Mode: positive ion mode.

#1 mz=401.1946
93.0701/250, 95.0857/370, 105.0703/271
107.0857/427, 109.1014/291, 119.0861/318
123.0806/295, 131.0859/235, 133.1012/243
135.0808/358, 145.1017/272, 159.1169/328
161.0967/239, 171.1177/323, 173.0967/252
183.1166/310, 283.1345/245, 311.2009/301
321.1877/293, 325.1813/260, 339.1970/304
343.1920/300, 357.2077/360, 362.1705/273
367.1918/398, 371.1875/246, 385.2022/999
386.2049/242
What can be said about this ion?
Likely formula C21H30O6 ([M+Na]+, ion C21H30NaO6+). This ion alone may not settle the call. RT 518 s.
Annotated peaks: 93.0701 C7H9+ | 95.0857 C7H11+ | 105.0703 C8H9+ | 107.0857 C8H11+ | 109.1014 C8H13+ | 119.0861 C9H11+ | 123.0806 C8H11O+ | 131.0859 C10H11+ | 133.1012 C10H13+ | 135.0808 C9H11O+ | 145.1017 C11H13+ | 159.1169 C12H15+ | 161.0967 C11H13O+ | 171.1177 C13H15+ | 173.0967 C12H13O+ | 183.1166 C14H15+ | 362.1705 C18H27NaO6+•

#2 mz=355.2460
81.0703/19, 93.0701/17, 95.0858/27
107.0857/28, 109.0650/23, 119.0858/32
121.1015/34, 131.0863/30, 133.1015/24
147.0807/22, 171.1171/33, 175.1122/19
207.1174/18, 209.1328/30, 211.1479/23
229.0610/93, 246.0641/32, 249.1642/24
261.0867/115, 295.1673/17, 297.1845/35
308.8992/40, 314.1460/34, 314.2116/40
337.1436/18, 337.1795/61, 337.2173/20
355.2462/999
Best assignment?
The ion is C18H36NaO5+. This ion alone may not settle the call. RT 537 s.

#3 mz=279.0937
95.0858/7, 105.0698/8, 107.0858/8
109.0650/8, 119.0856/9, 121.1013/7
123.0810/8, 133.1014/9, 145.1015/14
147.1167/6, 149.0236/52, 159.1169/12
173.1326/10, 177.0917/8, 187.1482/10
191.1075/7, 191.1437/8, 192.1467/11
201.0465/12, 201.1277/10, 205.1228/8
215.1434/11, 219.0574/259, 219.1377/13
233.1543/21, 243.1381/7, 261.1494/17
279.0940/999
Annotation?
The ion is C18H16OP+. This scan alone may not settle the call. RT 520 s.

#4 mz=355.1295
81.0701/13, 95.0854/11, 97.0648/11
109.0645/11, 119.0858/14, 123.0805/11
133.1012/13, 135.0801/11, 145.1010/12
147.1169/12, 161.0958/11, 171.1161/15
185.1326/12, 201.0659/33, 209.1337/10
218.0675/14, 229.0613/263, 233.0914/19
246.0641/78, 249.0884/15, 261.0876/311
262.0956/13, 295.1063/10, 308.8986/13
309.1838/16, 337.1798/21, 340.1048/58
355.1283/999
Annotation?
Likely formula C19H18N2O5 ([M+H]+, ion C19H19N2O5+). RT 534 s.
Annotated peaks: 81.0701 C6H9+ | 119.0858 C9H11+ | 133.1012 C10H13+ | 171.1161 C13H15+ | 201.0659 C11H9N2O2+ | 229.0613 C12H9N2O3+ | 233.0914 C12H13N2O3+ | 246.0641 C12H10N2O4+• | 261.0876 C13H13N2O4+ loss of C6H6O | 340.1048 C18H16N2O5+• | 355.1283 precursor

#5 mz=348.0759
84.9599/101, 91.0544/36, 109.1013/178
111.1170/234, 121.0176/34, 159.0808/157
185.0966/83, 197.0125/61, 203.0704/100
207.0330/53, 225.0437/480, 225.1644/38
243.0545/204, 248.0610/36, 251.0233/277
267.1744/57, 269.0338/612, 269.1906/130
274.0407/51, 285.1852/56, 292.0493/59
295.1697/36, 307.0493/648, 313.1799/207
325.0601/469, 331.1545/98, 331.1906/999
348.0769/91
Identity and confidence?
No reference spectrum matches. Formula: undetermined. Fragments with one fitting formula: 111.1170 C8H15+, 109.1013 C8H13+. RT 539 s.

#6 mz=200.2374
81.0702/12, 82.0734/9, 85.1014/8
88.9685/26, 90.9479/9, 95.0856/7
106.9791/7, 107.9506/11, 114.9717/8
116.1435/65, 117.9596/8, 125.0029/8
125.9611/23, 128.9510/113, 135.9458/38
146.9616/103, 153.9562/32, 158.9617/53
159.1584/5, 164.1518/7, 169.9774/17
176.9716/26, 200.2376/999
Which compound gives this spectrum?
Ion formula probably C13H30N+. This spectrum alone may not be enough to confirm it. RT 524 s.

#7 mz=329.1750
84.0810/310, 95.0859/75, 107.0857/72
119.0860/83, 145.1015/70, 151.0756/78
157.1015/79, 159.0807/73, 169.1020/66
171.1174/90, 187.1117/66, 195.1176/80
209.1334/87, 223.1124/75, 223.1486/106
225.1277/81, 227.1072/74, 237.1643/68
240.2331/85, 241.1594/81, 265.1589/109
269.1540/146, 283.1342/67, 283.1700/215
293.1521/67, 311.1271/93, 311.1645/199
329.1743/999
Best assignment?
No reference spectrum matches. Formula: undetermined. Precursor loses H2O to 311.1645, CH2O2 to 283.1700, C2H4O2 to 269.1540, CH2O2 + H2O to 265.1589. Fragments with one fitting formula: 171.1174 C13H15+, 157.1015 C12H13+, 151.0756 C9H11O2+, 145.1015 C11H13+, 119.0860 C9H11+, 107.0857 C8H11+, 95.0859 C7H11+, 84.0810 C5H10N+. Often a marker: 84.0810 (lysine or pipecolate immonium); isomers are possible. RT 513 s.

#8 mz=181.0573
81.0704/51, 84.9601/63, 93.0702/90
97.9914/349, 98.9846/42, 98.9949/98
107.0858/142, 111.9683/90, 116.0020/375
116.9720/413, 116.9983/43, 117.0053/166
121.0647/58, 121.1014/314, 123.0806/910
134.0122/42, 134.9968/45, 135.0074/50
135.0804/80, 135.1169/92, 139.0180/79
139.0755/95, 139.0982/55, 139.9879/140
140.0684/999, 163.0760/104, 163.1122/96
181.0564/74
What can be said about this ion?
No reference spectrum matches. Formula: undetermined. Fragments with one fitting formula: 135.0804 C9H11O+, 121.0647 C8H9O+, 107.0858 C8H11+. RT 540 s.

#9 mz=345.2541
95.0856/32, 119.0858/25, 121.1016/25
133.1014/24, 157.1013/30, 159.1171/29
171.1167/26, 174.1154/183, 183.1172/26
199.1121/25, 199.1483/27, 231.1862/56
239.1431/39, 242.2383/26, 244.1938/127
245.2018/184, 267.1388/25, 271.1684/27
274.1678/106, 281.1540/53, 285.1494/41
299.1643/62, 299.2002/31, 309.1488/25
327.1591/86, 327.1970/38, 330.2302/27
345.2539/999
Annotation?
The ion is C21H33N2O2+. This scan alone may not settle the call. RT 511 s.
Annotated peaks: 95.0856 C7H11+ | 119.0858 C9H11+ | 121.1016 C9H13+ | 133.1014 C10H13+ | 157.1013 C12H13+ | 159.1171 C12H15+ | 171.1167 C13H15+ | 174.1154 C11H14N2+• | 183.1172 C14H15+ | 199.1121 C14H15O+ | 199.1483 C15H19+ | 231.1862 C15H23N2+ | 244.1938 C16H24N2+• | 245.2018 C16H25N2+ | 274.1678 C16H22N2O2+• | 299.2002 C20H27O2+ loss of CH6N2 | 330.2302 C20H30N2O2+• | 345.2539 precursor

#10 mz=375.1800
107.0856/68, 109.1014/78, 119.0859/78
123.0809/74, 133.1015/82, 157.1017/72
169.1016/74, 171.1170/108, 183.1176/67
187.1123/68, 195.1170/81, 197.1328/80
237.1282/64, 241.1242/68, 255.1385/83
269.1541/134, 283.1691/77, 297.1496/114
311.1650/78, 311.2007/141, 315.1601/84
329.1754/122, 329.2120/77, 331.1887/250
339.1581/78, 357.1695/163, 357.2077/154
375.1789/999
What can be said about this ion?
The ion is C21H27O6+. RT 513 s.
Annotated peaks: 107.0856 C8H11+ | 109.1014 C8H13+ | 119.0859 C9H11+ | 123.0809 C8H11O+ | 133.1015 C10H13+ | 157.1017 C12H13+ | 169.1016 C13H13+ | 171.1170 C13H15+ | 183.1176 C14H15+ | 187.1123 C13H15O+ | 195.1170 C15H15+ | 197.1328 C15H17+ | 237.1282 C17H17O+ | 255.1385 C17H19O2+ | 269.1541 C18H21O2+ | 283.1691 C19H23O2+ loss of C2H4O4 | 297.1496 C19H21O3+ loss of C2H6O3 | 311.1650 C20H23O3+ loss of CH2O2 + H2O | 315.1601 C19H23O4+ loss of C2H4O2 | 329.1754 C20H25O4+ loss of CH2O2 | 357.1695 C21H25O5+ loss of H2O | 375.1789 precursor

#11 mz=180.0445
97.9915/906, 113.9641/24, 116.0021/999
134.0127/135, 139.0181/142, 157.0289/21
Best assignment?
Likely calcium adduct ion: CaC6H10N3O+. RT 541 s.

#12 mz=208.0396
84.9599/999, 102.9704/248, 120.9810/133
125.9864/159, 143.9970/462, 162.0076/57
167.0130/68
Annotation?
Likely calcium adduct ion: CaC7H10N3O2+. RT 519 s.

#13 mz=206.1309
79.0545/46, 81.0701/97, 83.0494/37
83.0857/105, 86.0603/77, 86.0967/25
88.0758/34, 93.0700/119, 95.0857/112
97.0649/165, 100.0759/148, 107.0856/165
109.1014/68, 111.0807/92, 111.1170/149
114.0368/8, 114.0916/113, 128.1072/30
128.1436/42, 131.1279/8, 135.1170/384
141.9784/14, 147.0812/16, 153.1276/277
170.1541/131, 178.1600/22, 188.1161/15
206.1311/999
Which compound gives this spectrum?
Ion formula probably C10H21ClNO+. RT 517 s.
Annotated peaks: 79.0545 C6H7+ | 81.0701 C6H9+ | 83.0494 C5H7O+ | 83.0857 C6H11+ | 86.0603 C4H8NO+ | 86.0967 C5H12N+ | 88.0758 C4H10NO+ | 93.0700 C7H9+ | 95.0857 C7H11+ | 97.0649 C6H9O+ | 100.0759 C5H10NO+ | 107.0856 C8H11+ loss of C2H10ClNO | 109.1014 C8H13+ loss of C2H8ClNO | 111.0807 C7H11O+ loss of C3H10ClN | 111.1170 C8H15+ loss of C2H6ClNO | 114.0916 C6H12NO+ loss of C4H9Cl | 128.1072 C7H14NO+ loss of C3H7Cl | 128.1436 C8H18N+ loss of C2H3ClO | 170.1541 C10H20NO+ loss of HCl | 206.1311 precursor

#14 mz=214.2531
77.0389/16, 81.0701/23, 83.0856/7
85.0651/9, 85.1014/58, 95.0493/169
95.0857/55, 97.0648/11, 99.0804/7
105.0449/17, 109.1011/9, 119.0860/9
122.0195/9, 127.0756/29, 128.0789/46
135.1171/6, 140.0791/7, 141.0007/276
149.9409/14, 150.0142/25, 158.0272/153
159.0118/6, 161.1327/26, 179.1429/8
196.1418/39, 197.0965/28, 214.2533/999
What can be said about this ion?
Ion formula probably C14H32N+. RT 524 s.

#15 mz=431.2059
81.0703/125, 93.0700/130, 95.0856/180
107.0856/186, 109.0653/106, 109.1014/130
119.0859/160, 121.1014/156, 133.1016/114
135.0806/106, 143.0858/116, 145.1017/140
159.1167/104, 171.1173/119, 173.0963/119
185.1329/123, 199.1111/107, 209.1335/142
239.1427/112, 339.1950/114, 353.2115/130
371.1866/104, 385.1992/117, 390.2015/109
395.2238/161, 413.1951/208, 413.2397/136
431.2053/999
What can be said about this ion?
Ion formula probably C24H31O7+. RT 528 s.
Annotated peaks: 81.0703 C6H9+ | 93.0700 C7H9+ | 95.0856 C7H11+ | 107.0856 C8H11+ | 109.0653 C7H9O+ | 109.1014 C8H13+ | 119.0859 C9H11+ | 121.1014 C9H13+ | 133.1016 C10H13+ | 135.0806 C9H11O+ | 143.0858 C11H11+ | 145.1017 C11H13+ | 159.1167 C12H15+ | 171.1173 C13H15+ | 173.0963 C12H13O+ | 185.1329 C14H17+ | 199.1111 C14H15O+ | 209.1335 C16H17+ | 239.1427 C17H19O+ | 339.1950 C22H27O3+ loss of C2H4O4 | 353.2115 C23H29O3+ loss of CH2O4 | 371.1866 C22H27O5+ loss of C2H4O2 | 413.1951 C24H29O6+ loss of H2O | 431.2053 precursor

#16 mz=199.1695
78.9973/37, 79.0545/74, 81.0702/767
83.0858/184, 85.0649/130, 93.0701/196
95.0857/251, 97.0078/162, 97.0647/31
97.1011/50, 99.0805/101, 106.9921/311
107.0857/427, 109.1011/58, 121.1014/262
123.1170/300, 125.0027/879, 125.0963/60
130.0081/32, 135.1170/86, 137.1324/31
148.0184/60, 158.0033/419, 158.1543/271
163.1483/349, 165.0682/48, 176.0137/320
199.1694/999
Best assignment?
Likely formula C12H22O2 ([M+H]+, ion C12H23O2+). RT 523 s.
Annotated peaks: 79.0545 C6H7+ | 81.0702 C6H9+ | 83.0858 C6H11+ | 85.0649 C5H9O+ | 93.0701 C7H9+ | 95.0857 C7H11+ | 97.1011 C7H13+ | 99.0805 C6H11O+ | 107.0857 C8H11+ loss of C4H12O2 | 109.1011 C8H13+ loss of C4H10O2 | 121.1014 C9H13+ loss of C3H10O2 | 123.1170 C9H15+ loss of C3H8O2 | 125.0963 C8H13O+ loss of C4H10O | 135.1170 C10H15+ loss of C2H8O2 | 163.1483 C12H19+ loss of 2 H2O | 199.1694 precursor

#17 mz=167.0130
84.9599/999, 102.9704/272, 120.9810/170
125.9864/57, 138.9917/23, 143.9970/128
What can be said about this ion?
Reads as inorganic or metal-containing ion. RT 535 s.

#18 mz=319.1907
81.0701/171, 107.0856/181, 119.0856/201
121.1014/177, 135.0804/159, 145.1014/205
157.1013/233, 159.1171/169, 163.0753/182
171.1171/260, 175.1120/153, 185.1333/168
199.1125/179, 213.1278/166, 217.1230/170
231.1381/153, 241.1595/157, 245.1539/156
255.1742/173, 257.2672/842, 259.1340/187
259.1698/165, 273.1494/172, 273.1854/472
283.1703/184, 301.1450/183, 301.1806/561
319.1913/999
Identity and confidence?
The ion is C19H27O4+. RT 531 s.
Annotated peaks: 81.0701 C6H9+ | 107.0856 C8H11+ | 119.0856 C9H11+ | 121.1014 C9H13+ | 135.0804 C9H11O+ | 145.1014 C11H13+ | 157.1013 C12H13+ | 159.1171 C12H15+ | 163.0753 C10H11O2+ | 171.1171 C13H15+ | 175.1120 C12H15O+ | 185.1333 C14H17+ | 199.1125 C14H15O+ | 213.1278 C15H17O+ | 217.1230 C14H17O2+ | 231.1381 C15H19O2+ loss of C4H8O2 | 241.1595 C17H21O+ loss of C2H6O3 | 245.1539 C16H21O2+ loss of C3H6O2 | 255.1742 C18H23O+ loss of CH2O2 + H2O | 259.1340 C16H19O3+ loss of C3H8O | 259.1698 C17H23O2+ loss of C2H4O2 | 273.1494 C17H21O3+ loss of C2H6O | 273.1854 C18H25O2+ loss of CH2O2 | 283.1703 C19H23O2+ loss of 2 H2O | 301.1806 C19H25O3+ loss of H2O | 319.1913 precursor

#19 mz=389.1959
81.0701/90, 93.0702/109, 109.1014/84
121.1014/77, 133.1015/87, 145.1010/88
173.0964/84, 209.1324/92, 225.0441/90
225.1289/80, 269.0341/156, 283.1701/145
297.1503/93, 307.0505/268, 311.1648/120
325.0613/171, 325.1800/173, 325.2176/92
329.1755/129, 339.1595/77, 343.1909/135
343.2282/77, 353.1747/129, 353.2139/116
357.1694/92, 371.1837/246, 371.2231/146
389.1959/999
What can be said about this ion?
The ion is C22H29O6+. RT 536 s.
Annotated peaks: 81.0701 C6H9+ | 93.0702 C7H9+ | 109.1014 C8H13+ | 121.1014 C9H13+ | 133.1015 C10H13+ | 145.1010 C11H13+ | 173.0964 C12H13O+ | 209.1324 C16H17+ | 283.1701 C19H23O2+ | 311.1648 C20H23O3+ loss of C2H6O3 | 325.1800 C21H25O3+ loss of CH2O2 + H2O | 329.1755 C20H25O4+ loss of C2H4O2 | 339.1595 C21H23O4+ loss of CH6O2 | 343.1909 C21H27O4+ loss of CH2O2 | 353.1747 C22H25O4+ loss of 2 H2O | 357.1694 C21H25O5+ loss of CH4O | 389.1959 precursor

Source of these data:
Instrument: Q Exactive
Run type: pooled QC
Method: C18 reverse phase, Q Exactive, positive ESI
Study: Lab ETNP 2017 and 2018
Accession: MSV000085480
